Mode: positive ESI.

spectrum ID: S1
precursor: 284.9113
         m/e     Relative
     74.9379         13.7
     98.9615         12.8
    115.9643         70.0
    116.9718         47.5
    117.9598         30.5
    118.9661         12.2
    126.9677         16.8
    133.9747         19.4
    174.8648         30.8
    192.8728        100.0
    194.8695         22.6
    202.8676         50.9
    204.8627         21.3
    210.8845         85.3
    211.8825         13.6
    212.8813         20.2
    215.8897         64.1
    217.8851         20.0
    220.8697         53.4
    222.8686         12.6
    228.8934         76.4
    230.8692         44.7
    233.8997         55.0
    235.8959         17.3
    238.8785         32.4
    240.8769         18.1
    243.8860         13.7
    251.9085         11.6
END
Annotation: Likely inorganic or metal-containing ion. (p = 0.80). It comes off at 11.3 min.

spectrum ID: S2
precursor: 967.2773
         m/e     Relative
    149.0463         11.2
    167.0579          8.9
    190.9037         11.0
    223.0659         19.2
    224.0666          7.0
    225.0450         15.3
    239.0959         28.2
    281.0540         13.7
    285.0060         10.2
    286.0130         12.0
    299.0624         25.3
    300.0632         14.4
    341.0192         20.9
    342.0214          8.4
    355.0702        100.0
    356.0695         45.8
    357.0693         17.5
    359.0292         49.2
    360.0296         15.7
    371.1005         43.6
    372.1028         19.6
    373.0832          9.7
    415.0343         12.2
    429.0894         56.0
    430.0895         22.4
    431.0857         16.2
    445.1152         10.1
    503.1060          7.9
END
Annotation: Small ions: 149.0463 C6H5N4O+. No confident formula. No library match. It comes off at 10.9 min.

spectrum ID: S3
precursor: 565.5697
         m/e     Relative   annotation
    281.2966         19.1  C18H37N2+
    282.2808        100.0  C18H36NO+
    283.2852         21.1
    284.2892          2.3
    299.3060         18.4 C18H39N2O+
    300.3118          4.4
    309.3254         11.5
    310.3106         94.7  C20H40NO+
    311.1148          2.2
    311.3158         20.2
    312.3317          2.6
    313.3222          2.3
    327.3387         25.8 C20H43N2O+
    328.3383          3.6
    565.5617          7.9 C36H73N2O2+ precursor
END
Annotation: [M+H]+ of C36H72N2O2; probably N-[2-(hexadecanoylamino)ethyl]octadecanamide, CCCCCCCCCCCCCCCCCC(=O)NCCNC(=O)CCCCCCCCCCCCCCC or a near isomer. Likely class: Fatty Acyls. (p = 0.73). It comes off at 10.3 min.
Structure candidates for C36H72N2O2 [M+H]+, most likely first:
0.73 N-[2-(hexadecanoylamino)ethyl]octadecanamide, CCCCCCCCCCCCCCCCCC(=O)NCCNC(=O)CCCCCCCCCCCCCCC
0.27 something else

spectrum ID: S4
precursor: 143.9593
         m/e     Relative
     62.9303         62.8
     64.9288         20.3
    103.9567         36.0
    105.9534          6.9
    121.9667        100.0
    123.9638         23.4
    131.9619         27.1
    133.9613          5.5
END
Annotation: Likely inorganic or metal-containing ion. (p = 0.80). It comes off at 9.4 min.

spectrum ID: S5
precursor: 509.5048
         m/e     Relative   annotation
    225.2316          2.0
    226.2173         14.3  C14H28NO+
    227.2164          2.5
    243.2417          2.0
    244.2483          1.3
    253.2643         12.6  C16H33N2+
    254.2490         91.2  C16H32NO+
    255.2510         14.4
    256.2602          1.6
    271.2759         14.7 C16H35N2O+
    272.2779          5.7
    281.2952         14.5  C18H37N2+
    282.2793        100.0  C18H36NO+
    283.2807         19.9
    284.2874          1.3
    299.3067         16.2 C18H39N2O+
    300.3066          2.6
    309.3272          2.3
    310.3112         15.4 C20H40NO+ (C12H25NO lost)
    318.7896          2.1
    327.3340          2.3
    363.7900          1.5
    427.3398          1.3
    509.5060          4.2 C32H65N2O2+ precursor
END
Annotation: [M+H]+ of C32H64N2O2; a weak lead is N-[2-(tetradecanoylamino)ethyl]hexadecanamide, CCCCCCCCCCCCCCCC(=O)NCCNC(=O)CCCCCCCCCCCCC or something close to it. Likely class: Fatty Acyls. (p = 0.50). It comes off at 10.6 min.
Structure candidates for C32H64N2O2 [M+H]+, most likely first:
0.50 N-[2-(tetradecanoylamino)ethyl]hexadecanamide, CCCCCCCCCCCCCCCC(=O)NCCNC(=O)CCCCCCCCCCCCC
0.50 something else

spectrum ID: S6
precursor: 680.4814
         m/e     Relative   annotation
    190.9003         29.0
    383.1516         12.8
    439.2049         17.2 C26H32O4P+
    447.2928         11.4
    495.2685         96.4 C30H40O4P+ (C12H27N lost)
    496.2712         30.7
    551.3290        100.0 C34H48O4P+ (C8H19N lost)
    552.3322         43.5
    607.3890         91.9
    608.3939         37.0
    609.4041         11.4
    663.4564         45.8 C42H64O4P+ (NH3 lost)
    664.4483         26.4 C41H63NO4P+ (CH4 lost)
END
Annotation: Best ion formula, uncertain: C42H67NO4P+. Likely class: Organic phosphoric acids and derivatives. (p = 0.86). It comes off at 11.3 min.

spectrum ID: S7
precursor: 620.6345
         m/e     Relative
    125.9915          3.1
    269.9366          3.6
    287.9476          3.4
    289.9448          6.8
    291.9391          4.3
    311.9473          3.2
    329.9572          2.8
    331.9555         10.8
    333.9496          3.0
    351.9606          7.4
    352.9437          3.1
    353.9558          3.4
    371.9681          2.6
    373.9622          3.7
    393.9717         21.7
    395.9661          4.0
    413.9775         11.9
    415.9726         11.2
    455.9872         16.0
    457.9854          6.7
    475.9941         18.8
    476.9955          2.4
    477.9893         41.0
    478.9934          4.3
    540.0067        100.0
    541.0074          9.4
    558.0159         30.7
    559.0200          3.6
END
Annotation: Likely inorganic or metal-containing ion. (p = 0.80). It comes off at 9.7 min.

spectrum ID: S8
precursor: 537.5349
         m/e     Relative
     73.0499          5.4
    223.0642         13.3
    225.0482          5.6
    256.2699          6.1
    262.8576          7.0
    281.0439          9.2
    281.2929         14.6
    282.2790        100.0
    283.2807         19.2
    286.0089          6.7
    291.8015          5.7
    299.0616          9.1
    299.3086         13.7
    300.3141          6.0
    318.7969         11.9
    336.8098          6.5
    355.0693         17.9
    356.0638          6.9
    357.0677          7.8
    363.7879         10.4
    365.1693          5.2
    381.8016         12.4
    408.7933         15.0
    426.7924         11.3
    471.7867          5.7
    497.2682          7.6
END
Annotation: [M+H]+ of C34H68N2O2; probably N-[2-(hexadecanoylamino)ethyl]hexadecanamide, CCCCCCCCCCCCCCCC(=O)NCCNC(=O)CCCCCCCCCCCCCCC or a near isomer. It comes off at 10.2 min.

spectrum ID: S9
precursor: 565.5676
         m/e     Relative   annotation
    281.2955         17.3  C18H37N2+
    282.2797         97.6  C18H36NO+
    283.2832         21.5
    284.2882          1.5
    299.3061         21.9 C18H39N2O+
    300.3091          5.8
    309.3268         16.2  C20H41N2+
    310.3110        100.0  C20H40NO+
    311.3143         22.2
    312.3170          2.3
    327.3373         20.9 C20H43N2O+
    328.3394          6.0
    565.5662          7.5 C36H73N2O2+ precursor
END
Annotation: [M+H]+ of C36H72N2O2; probably N-[2-(hexadecanoylamino)ethyl]octadecanamide, CCCCCCCCCCCCCCCCCC(=O)NCCNC(=O)CCCCCCCCCCCCCCC or a near isomer. Likely class: Fatty Acyls. (p = 0.73). It comes off at 9.8 min.
Structure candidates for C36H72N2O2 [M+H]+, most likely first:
0.73 N-[2-(hexadecanoylamino)ethyl]octadecanamide, CCCCCCCCCCCCCCCCCC(=O)NCCNC(=O)CCCCCCCCCCCCCCC
0.27 something else

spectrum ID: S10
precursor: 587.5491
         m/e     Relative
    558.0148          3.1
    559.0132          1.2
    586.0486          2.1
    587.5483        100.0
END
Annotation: The ion is C36H72N2NaO2+. Another ion of the same compound would help confirm this. It comes off at 9.8 min.

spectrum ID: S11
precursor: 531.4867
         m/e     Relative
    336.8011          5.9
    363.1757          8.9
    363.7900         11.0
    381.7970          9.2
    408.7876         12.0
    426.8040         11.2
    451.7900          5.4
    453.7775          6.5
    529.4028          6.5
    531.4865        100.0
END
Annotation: The ion is C32H64N2NaO2+. Another ion of the same compound would help confirm this. It comes off at 10.7 min.

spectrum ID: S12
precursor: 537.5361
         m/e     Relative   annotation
    254.2486          1.0
    281.2954         16.5  C18H37N2+
    282.2795        100.0  C18H36NO+
    283.2831         19.2
    284.2857          1.8
    299.3057         19.0 C18H39N2O+
    300.3094          3.6
    537.5344          2.7 C34H69N2O2+ precursor
END
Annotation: [M+H]+ of C34H68N2O2; a weak lead is N-[2-(hexadecanoylamino)ethyl]hexadecanamide, CCCCCCCCCCCCCCCC(=O)NCCNC(=O)CCCCCCCCCCCCCCC or something close to it. Likely class: Fatty Acyls. (p = 0.68). It comes off at 11.5 min.
Structure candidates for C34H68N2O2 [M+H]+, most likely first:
0.68 N-[2-(hexadecanoylamino)ethyl]hexadecanamide, CCCCCCCCCCCCCCCC(=O)NCCNC(=O)CCCCCCCCCCCCCCC
0.32 something else

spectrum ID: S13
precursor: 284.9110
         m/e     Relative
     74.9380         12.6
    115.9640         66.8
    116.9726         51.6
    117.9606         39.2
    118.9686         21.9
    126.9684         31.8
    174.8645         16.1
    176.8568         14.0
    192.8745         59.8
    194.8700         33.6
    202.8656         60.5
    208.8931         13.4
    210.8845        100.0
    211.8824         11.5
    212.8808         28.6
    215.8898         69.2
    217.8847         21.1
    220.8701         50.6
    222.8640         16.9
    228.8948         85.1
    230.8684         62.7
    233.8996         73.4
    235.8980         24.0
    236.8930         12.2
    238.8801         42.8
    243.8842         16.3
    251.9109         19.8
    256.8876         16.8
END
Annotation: Likely inorganic or metal-containing ion. (p = 0.80). It comes off at 10.7 min.

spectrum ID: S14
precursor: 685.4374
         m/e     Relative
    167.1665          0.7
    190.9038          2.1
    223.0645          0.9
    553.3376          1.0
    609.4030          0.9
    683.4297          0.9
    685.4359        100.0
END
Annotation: Best ion formula, uncertain: C42H63NaO4P+. Another ion of the same compound would help confirm this. It comes off at 11.2 min.

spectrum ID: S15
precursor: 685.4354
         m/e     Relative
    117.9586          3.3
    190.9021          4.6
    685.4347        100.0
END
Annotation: Likely siloxane background ion. A better scan would help confirm this. (p = 0.93). It comes off at 11.2 min.

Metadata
Organism or sample type: Acinonyx jubatus
Instrument: maXis
Study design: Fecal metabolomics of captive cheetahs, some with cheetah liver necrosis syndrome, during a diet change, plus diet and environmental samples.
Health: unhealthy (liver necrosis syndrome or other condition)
Treatment: Special Beef diet
Material: feces
Project: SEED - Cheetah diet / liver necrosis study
Tags: cheetah, liver, diet, food, fecal
MassIVE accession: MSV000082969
